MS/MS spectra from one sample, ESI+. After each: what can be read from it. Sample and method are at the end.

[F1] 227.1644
large (20-100%): 99.080 [C6H11O+ (C7H12O2 lost)],107.086 [C8H11+ (C5H12O3 lost)],109.101 [C8H13+ (C5H10O3 lost)],123.081 [C8H11O+ (C5H12O2 lost)],125.096 [C8H13O+ (C5H10O2 lost)],127.112 [C8H15O+ (C5H8O2 lost)],133.101 [C10H13+ (C3H10O3 lost)],151.114,163.940,209.154 [C13H21O2+ (H2O lost)]. small (0-20%): 81.071 [C6H9+ (C7H14O3 lost)],93.070 [C7H9+ (C6H14O3 lost)],121.101 [C9H13+ (C4H10O3 lost)],181.951.
Interpretation: Ion C13H23O3+, likely [M+H]+ of C13H22O3; structure open. Retention 148 s.
Ranked candidates for C13H22O3 [M+H]+: 6,6-dimethyl-2,5,10-undecanetrione, CC(=O)CCCC(C)(C)C(=O)CCC(C)=O (19%); other (81%)

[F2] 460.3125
large (20-100%): 89.060 [C4H9O2+],133.086 [C6H13O3+]. small (0-20%): 87.044 [C4H7O2+],90.063,131.070 [C6H11O3+],134.091,175.097 [C8H15O4+],177.112 [C8H17O4+],443.284 [C20H43O10+ (NH3 lost)].
Interpretation: Tentatively PEG-10EO, CCOCCOCCOCCOCCOCCOCCOCCOCCOCCO (C20H42O10, [M+NH4]+). Likely class: Organooxygen compounds. Retention 148 s.
Ranked candidates for C20H42O10 [M+NH4]+: PEG-10EO, CCOCCOCCOCCOCCOCCOCCOCCOCCOCCO (53%); other (47%)

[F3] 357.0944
large (20-100%): 103.039 [C4H7O3+],162.029 [C7H7NaO3+•],357.095 [C17H18NaO7+ precursor]. small (0-20%): 86.097,90.978,147.066 [C6H11O4+],163.035,201.055 [C12H9O3+ (C5H9NaO4 lost)],218.058,323.152,327.089.
Interpretation: Tentative composition C17H18NaO7+. Retention 148 s.

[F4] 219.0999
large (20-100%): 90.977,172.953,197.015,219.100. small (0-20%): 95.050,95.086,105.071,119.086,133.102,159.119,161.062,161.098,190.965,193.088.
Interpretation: Ion formula C11H16NaO3+; adduct and structure open. This ion alone may not settle the call. Much of the strong signal is not assigned to this ion. Retention 150 s.

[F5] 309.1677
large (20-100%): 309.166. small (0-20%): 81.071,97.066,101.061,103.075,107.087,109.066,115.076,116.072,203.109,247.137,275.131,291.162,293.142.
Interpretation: By mass alone: 115.076 C6H11O2+, 103.075 C5H11O2+, 81.071 C6H9+. Retention 151 s.

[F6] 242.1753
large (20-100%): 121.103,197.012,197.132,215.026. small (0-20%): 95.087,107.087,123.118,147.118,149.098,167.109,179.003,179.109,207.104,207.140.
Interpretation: Tentative composition C13H24NO3+. Much of the strong signal is not assigned to this ion. Retention 152 s.

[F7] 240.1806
large (20-100%): 103.075 [C5H11O2+ (piece *CCOCCOC)]. small (0-20%): 81.071 [C6H9+ (C4H17NO5 lost)],95.087 [C7H11+ (C3H15NO5 lost)],104.080,107.087,121.103,123.082,145.103,147.102 [C7H15O3+ (piece *CCOCCOCCOC)],159.119,197.129,205.122,223.136,223.158.
Interpretation: Likely Tetraglyme, COCCOCCOCCOCCOC (C10H22O5, [M+NH4]+). Likely class: Organooxygen compounds. A better scan would help confirm this. Retention 152 s.
Ranked candidates for C10H22O5 [M+NH4]+: Tetraglyme, COCCOCCOCCOCCOC (88%); other (12%)

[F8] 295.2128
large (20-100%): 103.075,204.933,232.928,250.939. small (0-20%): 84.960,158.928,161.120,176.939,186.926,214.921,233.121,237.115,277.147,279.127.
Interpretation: By mass alone: 103.075 C5H11O2+. Retention 153 s.

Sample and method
Sample origin: Zea mays with Bacillus subtilis
Mass spectrometer: Q-Exactive
Preparation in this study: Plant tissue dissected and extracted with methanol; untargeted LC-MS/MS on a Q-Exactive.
Material: corn plant tissue
Treatment: Bacillus subtilis inoculation
Extract: methanol
Title: Corn-Bacillus Interaction V
